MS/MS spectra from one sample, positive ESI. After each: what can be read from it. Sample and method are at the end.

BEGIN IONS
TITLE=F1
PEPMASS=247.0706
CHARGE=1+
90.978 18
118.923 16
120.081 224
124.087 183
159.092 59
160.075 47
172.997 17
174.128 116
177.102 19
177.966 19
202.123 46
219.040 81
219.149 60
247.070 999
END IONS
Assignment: Mass differences fit C2H4 to 219.040. By mass alone: 159.092 C10H11N2+, 120.081 C8H10N+. RT = 4.2 min

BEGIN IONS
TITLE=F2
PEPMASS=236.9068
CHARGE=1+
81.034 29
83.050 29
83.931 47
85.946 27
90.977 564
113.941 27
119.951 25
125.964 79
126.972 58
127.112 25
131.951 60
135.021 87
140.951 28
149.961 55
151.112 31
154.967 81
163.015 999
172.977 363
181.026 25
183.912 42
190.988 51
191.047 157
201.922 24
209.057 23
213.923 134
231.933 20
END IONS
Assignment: Reads as inorganic or metal-containing ion. A better scan would help confirm this. Estimated probability 0.78. RT = 4.2 min

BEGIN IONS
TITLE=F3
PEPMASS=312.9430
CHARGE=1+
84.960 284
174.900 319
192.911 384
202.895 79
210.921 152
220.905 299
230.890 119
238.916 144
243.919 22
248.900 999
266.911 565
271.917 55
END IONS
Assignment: Reads as inorganic or metal-containing ion. Estimated probability 0.80. RT = 4.3 min

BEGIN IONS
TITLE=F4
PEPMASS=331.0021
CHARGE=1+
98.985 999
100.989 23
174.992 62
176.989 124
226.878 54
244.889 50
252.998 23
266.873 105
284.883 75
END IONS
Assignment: Reads as inorganic or metal-containing ion. Estimated probability 0.80. RT = 4.3 min

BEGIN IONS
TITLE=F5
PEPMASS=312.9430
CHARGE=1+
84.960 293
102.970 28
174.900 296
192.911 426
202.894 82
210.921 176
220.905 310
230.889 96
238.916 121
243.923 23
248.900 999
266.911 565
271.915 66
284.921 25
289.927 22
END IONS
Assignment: Reads as inorganic or metal-containing ion. Estimated probability 0.80. RT = 4.7 min

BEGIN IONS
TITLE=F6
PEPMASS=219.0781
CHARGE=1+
81.034 26
82.946 25
83.050 35
135.021 80 C4H8O3P+ (loss of C5H8O)
163.015 999 C5H8O4P+ (loss of C4H8)
163.112 48
191.047 208 C7H12O4P+ (loss of C2H4)
219.078 69 precursor
END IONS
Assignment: Ion C9H16O4P+, likely [M+H]+ of C9H15O4P; structure open. Estimated probability 0.75. RT = 5.4 min.
Structure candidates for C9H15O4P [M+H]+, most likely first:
  3-(diethoxyphosphorylmethyl)furan, CCOP(=O)(Cc1ccoc1)OCC: 0.11
  2-(diethoxyphosphorylmethyl)furan, CCOP(=O)(Cc1ccco1)OCC: 0.08
  CCOP(=O)(OCC)c1ccoc1C (in silico): 0.05
  4-diethoxyphosphoryl-2-methylfuran, CCOP(=O)(OCC)c1coc(C)c1: 0.03
  something else: 0.73

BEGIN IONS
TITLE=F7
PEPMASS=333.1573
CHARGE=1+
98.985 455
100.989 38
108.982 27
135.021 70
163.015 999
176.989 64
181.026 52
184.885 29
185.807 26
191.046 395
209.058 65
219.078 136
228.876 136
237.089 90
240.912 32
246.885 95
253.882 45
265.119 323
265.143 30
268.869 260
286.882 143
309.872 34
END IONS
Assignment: Tentative formulas, best first: C14H26N2O5P+, score 0.12. RT = 5.4 min

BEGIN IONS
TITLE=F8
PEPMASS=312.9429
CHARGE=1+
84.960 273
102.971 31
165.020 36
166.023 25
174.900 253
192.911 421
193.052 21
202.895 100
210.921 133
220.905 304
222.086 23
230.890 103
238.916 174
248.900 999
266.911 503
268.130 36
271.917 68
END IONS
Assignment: Reads as inorganic or metal-containing ion. Estimated probability 0.80. RT = 5.4 min

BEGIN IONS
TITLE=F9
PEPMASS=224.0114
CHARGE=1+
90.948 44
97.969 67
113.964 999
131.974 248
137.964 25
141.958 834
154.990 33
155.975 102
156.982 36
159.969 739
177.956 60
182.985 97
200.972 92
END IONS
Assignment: Reads as inorganic or metal-containing ion. Estimated probability 0.80. RT = 5.7 min

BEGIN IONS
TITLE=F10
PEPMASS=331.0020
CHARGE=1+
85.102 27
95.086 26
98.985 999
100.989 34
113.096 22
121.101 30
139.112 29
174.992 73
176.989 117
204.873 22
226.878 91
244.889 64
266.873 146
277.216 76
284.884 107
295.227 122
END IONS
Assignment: Reads as inorganic or metal-containing ion. Estimated probability 0.80. RT = 5.7 min

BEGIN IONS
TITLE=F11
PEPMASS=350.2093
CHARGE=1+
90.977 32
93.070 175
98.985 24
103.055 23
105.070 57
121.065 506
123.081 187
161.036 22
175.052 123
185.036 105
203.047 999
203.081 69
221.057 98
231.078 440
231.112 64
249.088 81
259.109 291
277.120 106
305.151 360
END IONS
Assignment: Ion formula probably C16H33NO5P+. Some main peaks are unassigned, so the spectrum may be mixed. RT = 6.3 min

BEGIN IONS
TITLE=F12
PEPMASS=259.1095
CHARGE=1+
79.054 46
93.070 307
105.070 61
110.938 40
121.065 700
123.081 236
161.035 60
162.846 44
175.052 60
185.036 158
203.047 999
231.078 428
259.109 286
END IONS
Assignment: Mass differences fit C2H4 to 231.078, C4H8 to 203.047. By mass alone: 105.070 C8H9+, 93.070 C7H9+. Tentative formulas, best first: C14H15N2O3+, score 0.31; C12H20O4P+, score 0.30. RT = 6.3 min

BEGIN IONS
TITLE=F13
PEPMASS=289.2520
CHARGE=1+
79.055 48 C6H7+
81.070 356 C6H9+
83.086 131 C6H11+
85.066 62 C5H9O+
91.925 49
93.071 181 C7H9+
95.086 582 C7H11+
97.102 95 C7H13+
105.071 164 C8H9+
107.086 361 C8H11+
109.102 578 C8H13+
119.085 216 C9H11+
121.101 490 C9H13+
123.117 313 C9H15+
125.097 65 C8H13O+
133.101 219 C10H13+
135.116 233 C10H15+
137.133 145 C10H17+
145.102 113 C11H13+
147.117 192 C11H15+
149.133 248 C11H17+
159.117 181 C12H15+
161.133 294 C12H17+
163.149 174 C12H19+
165.127 90 C11H17O+
166.098 64
173.133 139 C13H17+
175.149 179 C13H19+
177.164 124 C13H21+
187.149 119 C14H19+
189.164 166 C14H21+
201.165 155 C15H21+ (loss of C5H12O)
215.180 134 C16H23+ (loss of C4H10O)
231.211 70 C17H27+ (loss of C3H6O)
271.242 472 C20H31+ (loss of H2O)
289.252 999 precursor
END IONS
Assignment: Ion C20H33O+, likely [M+H-H2O]+ of C20H34O2; structure open. Class: Fatty Acyls. Estimated probability 0.82. RT = 6.8 min

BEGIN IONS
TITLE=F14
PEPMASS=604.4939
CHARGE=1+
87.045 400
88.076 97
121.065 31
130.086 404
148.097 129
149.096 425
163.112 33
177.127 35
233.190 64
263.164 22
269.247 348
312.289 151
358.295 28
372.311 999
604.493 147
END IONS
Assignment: Tentative formulas, best first: C37H66NO5+, score 0.77. Assuming C37H66NO5+: peaks explained: 372.311 C21H42NO4+, 312.289 C19H38NO2+, 269.247 C17H33O2+, 233.190 C16H25O+, 149.096 C10H13O+, 87.045 C4H7O2+. RT = 6.9 min

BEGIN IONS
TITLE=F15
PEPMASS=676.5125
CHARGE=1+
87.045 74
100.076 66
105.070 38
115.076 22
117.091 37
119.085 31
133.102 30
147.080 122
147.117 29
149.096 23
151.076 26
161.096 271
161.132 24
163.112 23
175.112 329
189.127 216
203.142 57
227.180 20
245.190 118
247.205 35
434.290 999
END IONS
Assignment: By mass alone: 87.045 C4H7O2+. Tentative formulas, best first: C40H70NO7+, score 0.40. RT = 6.9 min

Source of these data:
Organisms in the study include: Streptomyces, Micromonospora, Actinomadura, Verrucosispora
MS platform: Q Exactive
Study design: Marine actinomycete strains isolated from sediments were cultured under identical conditions and their ethyl acetate crude extracts profiled by untargeted LC-MS/MS. The study compares metabolite profiles across strains and genera to assess the influence of taxonomy.
This injection: material: bacterial culture crude extract; method: Q Exactive, C18, positive mode; extract: ethyl acetate; strain: PTE-007; time: 7 days; medium: medium A1
Dataset: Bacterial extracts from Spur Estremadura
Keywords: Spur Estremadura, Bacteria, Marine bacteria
